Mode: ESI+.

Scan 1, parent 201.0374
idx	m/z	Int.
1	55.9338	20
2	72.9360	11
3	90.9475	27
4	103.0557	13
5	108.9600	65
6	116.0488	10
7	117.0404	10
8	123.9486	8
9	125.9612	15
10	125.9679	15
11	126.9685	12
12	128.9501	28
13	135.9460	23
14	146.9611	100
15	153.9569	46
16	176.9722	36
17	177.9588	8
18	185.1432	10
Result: Likely inorganic or metal-containing ion. Elutes at 1.4 min.

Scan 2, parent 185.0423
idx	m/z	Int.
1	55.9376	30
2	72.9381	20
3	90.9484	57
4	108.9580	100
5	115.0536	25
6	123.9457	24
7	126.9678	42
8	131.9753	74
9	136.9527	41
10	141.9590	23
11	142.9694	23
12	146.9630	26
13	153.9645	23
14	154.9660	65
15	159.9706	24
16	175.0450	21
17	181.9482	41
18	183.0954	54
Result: Low-mass fragments fit 115.0536 C9H7+. Elutes at 1.3 min.

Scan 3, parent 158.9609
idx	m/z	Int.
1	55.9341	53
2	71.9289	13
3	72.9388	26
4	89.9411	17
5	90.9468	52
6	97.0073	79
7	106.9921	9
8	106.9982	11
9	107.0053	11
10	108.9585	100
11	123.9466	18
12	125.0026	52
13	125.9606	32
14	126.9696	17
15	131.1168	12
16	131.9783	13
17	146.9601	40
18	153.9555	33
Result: Likely inorganic or metal-containing ion. Elutes at 1.5 min.

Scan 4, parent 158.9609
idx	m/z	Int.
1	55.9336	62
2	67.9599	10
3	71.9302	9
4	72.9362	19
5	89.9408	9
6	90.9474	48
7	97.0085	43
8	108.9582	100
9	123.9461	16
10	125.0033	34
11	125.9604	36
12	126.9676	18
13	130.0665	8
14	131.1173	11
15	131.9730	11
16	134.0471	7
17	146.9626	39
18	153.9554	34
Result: Likely inorganic or metal-containing ion. Elutes at 1.4 min.

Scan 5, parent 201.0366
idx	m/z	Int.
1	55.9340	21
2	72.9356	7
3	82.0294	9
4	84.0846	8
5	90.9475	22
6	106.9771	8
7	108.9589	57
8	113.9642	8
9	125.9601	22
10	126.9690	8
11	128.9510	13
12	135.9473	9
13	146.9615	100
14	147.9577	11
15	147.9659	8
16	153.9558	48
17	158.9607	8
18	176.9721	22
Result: Likely inorganic or metal-containing ion. Elutes at 1.4 min.

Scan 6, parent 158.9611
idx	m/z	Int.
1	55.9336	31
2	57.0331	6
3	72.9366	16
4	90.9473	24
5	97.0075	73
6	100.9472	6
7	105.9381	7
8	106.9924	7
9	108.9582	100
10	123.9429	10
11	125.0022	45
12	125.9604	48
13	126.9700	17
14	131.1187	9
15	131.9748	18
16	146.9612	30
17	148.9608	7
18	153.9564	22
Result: Likely inorganic or metal-containing ion. Elutes at 1.4 min.

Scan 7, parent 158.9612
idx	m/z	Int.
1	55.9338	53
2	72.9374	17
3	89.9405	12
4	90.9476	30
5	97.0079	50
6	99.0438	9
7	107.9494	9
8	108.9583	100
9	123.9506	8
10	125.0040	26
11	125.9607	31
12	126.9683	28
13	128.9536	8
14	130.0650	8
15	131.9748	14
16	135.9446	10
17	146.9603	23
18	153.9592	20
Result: Likely inorganic or metal-containing ion. Elutes at 1.4 min.

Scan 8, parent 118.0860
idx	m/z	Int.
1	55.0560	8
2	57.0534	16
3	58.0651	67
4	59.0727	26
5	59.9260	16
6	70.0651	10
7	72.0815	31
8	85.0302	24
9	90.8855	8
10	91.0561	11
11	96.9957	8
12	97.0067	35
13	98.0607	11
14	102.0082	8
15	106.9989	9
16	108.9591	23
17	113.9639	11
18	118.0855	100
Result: Composition C5H12NO2+; not identified further. Elutes at 1.5 min.

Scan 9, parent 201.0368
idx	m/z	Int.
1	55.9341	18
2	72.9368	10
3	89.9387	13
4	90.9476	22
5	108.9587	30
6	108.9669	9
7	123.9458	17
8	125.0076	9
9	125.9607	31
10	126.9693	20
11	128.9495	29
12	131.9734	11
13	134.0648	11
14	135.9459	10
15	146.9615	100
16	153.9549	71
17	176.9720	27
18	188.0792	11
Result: Likely inorganic or metal-containing ion. Elutes at 1.3 min.

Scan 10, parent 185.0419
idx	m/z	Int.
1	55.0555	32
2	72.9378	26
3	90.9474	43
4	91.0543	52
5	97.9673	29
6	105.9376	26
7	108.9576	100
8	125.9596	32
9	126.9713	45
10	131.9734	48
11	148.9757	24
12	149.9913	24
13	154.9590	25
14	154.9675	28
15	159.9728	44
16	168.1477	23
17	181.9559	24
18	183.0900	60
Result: No annotation. Elutes at 1.3 min.

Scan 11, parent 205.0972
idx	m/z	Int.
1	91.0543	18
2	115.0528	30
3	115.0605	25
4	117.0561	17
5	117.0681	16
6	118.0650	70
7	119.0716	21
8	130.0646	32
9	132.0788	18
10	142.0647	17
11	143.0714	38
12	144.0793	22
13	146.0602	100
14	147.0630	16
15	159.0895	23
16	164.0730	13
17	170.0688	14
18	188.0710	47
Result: [M+H]+ of C11H12N2O2; best candidate, uncertain: Tryptophan, NC(Cc1c[nH]c2ccccc12)C(=O)O. Likely class: Indoles and derivatives. A better scan would help confirm this. Elutes at 1.3 min.
Annotated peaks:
188.0710: C11H10NO2+ (NH3 lost)
146.0602: C9H8NO+ (C2H5NO lost)
142.0647: C10H8N+ (CH5NO2 lost)
130.0646: C9H8N+ (C2H5NO2 lost)
118.0650: C8H8N+ (C3H5NO2 lost)
91.0543: C7H7+
Chance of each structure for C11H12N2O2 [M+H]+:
Tryptophan, NC(Cc1c[nH]c2ccccc12)C(=O)O: 0.67
other: 0.33

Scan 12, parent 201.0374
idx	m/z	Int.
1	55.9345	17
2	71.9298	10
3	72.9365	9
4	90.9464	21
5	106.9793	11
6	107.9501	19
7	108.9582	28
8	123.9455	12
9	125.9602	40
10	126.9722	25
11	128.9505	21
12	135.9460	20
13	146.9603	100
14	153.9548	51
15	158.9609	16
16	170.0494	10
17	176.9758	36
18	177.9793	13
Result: Likely inorganic or metal-containing ion. Elutes at 1.4 min.

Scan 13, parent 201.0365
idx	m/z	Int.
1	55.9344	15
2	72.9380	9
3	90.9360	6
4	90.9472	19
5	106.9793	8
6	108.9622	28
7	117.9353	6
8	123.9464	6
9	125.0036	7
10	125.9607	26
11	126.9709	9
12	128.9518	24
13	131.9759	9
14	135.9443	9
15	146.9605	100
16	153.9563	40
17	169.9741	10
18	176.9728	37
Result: Likely inorganic or metal-containing ion. Elutes at 1.4 min.

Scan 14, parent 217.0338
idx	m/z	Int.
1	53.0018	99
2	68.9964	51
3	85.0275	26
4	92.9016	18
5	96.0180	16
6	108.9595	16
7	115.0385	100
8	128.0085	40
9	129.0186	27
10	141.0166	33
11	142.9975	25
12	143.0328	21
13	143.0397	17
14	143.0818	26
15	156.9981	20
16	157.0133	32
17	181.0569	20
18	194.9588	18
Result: Best ion formula, uncertain: C8H9O7+. Elutes at 1.6 min.
Annotated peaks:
157.0133: C6H5O5+ (C2H4O2 lost)
143.0328: C6H7O4+ (C2H2O3 lost)
142.9975: C5H3O5+ (C3H6O2 lost)
129.0186: C5H5O4+ (C3H4O3 lost)
115.0385: C5H7O3+
85.0275: C4H5O2+
68.9964: C3HO2+
53.0018: C3HO+

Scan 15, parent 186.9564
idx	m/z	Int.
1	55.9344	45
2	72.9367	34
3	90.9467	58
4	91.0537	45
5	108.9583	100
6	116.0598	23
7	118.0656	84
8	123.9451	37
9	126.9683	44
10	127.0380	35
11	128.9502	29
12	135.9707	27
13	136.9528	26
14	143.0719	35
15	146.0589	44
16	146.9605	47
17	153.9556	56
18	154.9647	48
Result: Likely inorganic or metal-containing ion. Elutes at 1.5 min.

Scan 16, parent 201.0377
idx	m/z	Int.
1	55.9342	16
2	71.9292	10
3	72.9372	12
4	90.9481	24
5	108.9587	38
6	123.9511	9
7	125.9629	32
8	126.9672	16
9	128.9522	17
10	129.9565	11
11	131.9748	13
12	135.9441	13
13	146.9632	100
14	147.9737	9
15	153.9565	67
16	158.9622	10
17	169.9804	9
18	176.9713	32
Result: Likely inorganic or metal-containing ion. Elutes at 1.5 min.

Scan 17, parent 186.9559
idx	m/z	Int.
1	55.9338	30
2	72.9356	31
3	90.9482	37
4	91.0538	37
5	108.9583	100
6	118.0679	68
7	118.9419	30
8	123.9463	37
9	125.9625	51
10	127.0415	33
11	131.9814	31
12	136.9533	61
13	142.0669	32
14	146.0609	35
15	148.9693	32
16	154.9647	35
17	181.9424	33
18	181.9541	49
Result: Likely inorganic or metal-containing ion. Elutes at 1.5 min.

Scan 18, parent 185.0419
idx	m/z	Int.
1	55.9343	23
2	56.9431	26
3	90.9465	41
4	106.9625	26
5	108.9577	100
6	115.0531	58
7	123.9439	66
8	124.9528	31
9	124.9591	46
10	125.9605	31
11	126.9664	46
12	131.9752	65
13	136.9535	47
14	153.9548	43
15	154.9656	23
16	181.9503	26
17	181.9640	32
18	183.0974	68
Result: Low-mass fragments fit 115.0531 C9H7+. Elutes at 1.5 min.

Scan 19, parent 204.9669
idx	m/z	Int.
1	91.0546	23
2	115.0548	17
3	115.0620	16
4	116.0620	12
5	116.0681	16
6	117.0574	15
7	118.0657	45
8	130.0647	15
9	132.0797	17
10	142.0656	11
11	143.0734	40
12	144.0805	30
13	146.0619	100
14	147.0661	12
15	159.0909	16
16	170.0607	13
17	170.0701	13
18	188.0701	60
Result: Unassigned. Elutes at 1.4 min.

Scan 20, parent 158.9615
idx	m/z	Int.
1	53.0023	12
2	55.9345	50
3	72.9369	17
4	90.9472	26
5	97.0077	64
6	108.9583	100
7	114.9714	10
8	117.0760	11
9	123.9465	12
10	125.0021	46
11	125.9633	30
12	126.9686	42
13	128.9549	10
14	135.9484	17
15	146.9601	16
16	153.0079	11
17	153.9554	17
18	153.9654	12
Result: Likely inorganic or metal-containing ion. Elutes at 1.6 min.

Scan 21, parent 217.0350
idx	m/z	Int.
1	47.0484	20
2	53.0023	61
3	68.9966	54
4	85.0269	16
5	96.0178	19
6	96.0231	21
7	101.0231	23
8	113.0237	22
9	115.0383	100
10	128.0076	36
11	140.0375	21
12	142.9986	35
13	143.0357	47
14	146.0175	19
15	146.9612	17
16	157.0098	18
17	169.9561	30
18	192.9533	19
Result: Best ion formula, uncertain: C8H9O7+. A better scan would help confirm this. Some main peaks are unassigned, so the spectrum may be mixed. Elutes at 1.6 min.

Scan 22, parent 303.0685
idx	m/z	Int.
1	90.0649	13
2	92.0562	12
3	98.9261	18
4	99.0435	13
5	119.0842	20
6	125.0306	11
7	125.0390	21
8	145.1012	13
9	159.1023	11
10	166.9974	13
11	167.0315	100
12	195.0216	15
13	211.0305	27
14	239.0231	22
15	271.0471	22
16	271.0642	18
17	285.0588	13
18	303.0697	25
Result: Mass differences fit H2O to 285.0588. Low-mass fragments fit 145.1012 C11H13+. Elutes at 1.5 min.

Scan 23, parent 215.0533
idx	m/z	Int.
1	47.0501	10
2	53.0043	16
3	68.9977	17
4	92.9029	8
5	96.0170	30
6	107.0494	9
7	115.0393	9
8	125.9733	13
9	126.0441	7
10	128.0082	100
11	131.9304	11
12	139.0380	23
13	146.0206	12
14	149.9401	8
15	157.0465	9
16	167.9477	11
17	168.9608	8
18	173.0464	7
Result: Low-mass fragments fit 115.0393 C5H7O3+, 107.0494 C7H7O+. Elutes at 1.4 min.

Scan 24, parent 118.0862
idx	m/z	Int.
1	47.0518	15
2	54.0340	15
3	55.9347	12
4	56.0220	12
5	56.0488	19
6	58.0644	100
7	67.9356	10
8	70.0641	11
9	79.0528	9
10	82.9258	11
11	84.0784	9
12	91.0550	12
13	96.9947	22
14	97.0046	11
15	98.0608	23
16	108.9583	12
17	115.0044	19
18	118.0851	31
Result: Composition C5H12NO2+; not identified further. Elutes at 1.4 min.

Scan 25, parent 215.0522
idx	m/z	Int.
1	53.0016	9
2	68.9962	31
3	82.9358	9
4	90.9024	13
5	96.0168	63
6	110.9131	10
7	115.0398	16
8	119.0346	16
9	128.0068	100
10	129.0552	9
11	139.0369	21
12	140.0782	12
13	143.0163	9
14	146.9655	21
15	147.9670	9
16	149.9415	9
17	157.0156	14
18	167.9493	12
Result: Low-mass fragments fit 129.0552 C6H9O3+. Elutes at 1.4 min.

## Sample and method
Species: Dictyotales
Acquired on: UHPLC-ESI-MS qTof
Preparation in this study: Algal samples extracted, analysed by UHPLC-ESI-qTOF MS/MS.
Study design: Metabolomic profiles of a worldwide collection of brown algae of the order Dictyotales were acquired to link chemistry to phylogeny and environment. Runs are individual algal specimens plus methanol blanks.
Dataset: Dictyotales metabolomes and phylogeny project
